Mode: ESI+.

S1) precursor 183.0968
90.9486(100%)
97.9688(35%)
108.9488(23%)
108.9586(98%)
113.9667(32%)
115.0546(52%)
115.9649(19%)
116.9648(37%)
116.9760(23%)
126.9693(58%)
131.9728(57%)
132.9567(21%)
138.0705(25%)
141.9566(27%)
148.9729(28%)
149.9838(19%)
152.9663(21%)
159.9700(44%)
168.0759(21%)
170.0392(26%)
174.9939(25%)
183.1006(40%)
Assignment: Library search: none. No confident formula. Observed at 93 s.

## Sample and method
Sample origin: Dictyotales
Mass spectrometer: UHPLC-ESI-MS qTof
Preparation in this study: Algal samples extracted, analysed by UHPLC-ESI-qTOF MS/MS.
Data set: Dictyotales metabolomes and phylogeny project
